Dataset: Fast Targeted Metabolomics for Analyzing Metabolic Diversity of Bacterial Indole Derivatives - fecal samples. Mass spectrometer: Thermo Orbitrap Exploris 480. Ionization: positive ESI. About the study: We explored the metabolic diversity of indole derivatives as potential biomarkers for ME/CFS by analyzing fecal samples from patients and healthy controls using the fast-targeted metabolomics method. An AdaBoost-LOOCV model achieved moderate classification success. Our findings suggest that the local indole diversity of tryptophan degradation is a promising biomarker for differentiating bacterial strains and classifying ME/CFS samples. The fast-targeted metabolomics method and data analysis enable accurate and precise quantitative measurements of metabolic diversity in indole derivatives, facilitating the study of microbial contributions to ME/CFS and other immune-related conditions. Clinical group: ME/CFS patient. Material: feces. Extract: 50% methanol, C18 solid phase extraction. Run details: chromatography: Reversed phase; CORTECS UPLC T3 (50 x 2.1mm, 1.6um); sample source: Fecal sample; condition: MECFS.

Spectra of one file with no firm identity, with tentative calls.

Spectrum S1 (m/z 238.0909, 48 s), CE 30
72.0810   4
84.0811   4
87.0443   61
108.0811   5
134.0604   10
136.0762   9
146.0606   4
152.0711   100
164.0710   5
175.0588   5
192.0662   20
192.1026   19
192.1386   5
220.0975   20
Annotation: [M+H]+ of C11H12N2O4; a weak lead is Formylkynurenine, NC(CC(=O)c1ccccc1NC=O)C(=O)O or something close to it. The selected precursor is its M+1 isotope peak.

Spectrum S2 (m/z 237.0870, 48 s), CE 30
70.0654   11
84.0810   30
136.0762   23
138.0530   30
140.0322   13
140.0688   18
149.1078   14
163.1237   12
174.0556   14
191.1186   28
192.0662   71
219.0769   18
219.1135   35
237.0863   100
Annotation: [M+H]+ of C11H12N2O4; a weak lead is Formylkynurenine, NC(CC(=O)c1ccccc1NC=O)C(=O)O or something close to it. A better scan would help confirm this.
Chance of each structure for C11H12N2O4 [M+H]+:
19% Formylkynurenine, NC(CC(=O)c1ccccc1NC=O)C(=O)O
81% other

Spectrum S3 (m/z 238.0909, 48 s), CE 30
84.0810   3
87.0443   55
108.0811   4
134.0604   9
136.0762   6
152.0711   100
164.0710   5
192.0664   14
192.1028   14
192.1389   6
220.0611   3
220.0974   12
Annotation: [M+H]+ of C11H12N2O4; a weak lead is Formylkynurenine, NC(CC(=O)c1ccccc1NC=O)C(=O)O or something close to it. The selected precursor is its M+1 isotope peak.

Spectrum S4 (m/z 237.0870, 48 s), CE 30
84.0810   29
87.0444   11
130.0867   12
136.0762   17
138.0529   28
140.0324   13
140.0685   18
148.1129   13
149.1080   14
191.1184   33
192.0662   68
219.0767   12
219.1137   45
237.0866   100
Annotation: Best ion formula, uncertain: C11H13N2O4+. A better scan would help confirm this.

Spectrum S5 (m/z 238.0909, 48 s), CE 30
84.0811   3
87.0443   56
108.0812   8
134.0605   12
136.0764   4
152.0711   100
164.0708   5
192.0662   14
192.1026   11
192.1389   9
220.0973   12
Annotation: [M+H]+ of C11H12N2O4; a weak lead is Formylkynurenine, NC(CC(=O)c1ccccc1NC=O)C(=O)O or something close to it. The selected precursor is its M+1 isotope peak.

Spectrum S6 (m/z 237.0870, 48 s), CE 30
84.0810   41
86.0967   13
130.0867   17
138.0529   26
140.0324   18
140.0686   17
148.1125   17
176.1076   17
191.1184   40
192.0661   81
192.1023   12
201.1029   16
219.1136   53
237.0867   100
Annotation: Best ion formula, uncertain: C11H13N2O4+. A better scan would help confirm this.

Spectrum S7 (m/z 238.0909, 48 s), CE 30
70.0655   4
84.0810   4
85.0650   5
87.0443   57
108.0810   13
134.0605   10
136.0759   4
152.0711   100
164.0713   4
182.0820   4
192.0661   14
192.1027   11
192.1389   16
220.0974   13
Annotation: Best ion formula, uncertain: C11H13N2O4+. The selected precursor is its M+1 isotope peak.

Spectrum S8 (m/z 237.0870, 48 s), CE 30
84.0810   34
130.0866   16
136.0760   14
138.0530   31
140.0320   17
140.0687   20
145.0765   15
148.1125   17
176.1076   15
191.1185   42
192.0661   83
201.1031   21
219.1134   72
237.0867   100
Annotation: Best ion formula, uncertain: C11H13N2O4+. A better scan would help confirm this.

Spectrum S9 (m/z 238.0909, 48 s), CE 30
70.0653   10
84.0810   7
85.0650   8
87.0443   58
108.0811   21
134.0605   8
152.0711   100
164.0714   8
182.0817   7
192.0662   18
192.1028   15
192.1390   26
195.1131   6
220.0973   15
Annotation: Best ion formula, uncertain: C11H13N2O4+. The selected precursor is its M+1 isotope peak.

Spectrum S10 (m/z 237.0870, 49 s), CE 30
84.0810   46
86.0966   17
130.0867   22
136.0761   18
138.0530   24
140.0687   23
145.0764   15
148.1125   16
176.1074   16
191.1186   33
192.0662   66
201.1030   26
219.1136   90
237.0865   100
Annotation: Best ion formula, uncertain: C11H13N2O4+. A better scan would help confirm this.

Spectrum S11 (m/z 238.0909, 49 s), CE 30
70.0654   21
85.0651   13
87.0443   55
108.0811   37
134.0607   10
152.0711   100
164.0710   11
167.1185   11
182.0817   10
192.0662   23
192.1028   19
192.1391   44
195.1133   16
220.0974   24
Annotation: Best ion formula, uncertain: C11H13N2O4+. The selected precursor is its M+1 isotope peak.

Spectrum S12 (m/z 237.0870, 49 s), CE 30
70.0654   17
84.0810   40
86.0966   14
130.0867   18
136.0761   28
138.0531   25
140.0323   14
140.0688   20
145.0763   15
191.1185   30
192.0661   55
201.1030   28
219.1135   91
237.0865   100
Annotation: Best ion formula, uncertain: C11H13N2O4+. A better scan would help confirm this.

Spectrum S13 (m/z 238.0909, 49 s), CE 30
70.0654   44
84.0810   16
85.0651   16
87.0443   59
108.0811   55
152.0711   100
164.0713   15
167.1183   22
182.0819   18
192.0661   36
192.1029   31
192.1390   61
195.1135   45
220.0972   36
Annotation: Best ion formula, uncertain: C11H13N2O4+. The selected precursor is its M+1 isotope peak.

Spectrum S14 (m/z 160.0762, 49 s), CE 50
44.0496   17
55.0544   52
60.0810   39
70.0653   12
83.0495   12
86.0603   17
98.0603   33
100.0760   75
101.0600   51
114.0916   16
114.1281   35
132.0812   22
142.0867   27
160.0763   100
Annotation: Fragments: 132.0812 C9H10N+, 83.0495 C5H7O+, 55.0544 C4H7+, 44.0496 C2H6N+. C10H10NO+; most likely C10H9NO as [M+H]+. No structure assigned.

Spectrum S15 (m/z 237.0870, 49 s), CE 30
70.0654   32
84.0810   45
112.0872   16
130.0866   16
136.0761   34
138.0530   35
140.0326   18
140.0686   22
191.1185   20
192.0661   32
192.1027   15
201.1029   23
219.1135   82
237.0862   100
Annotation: Best ion formula, uncertain: C11H13N2O4+. A better scan would help confirm this.
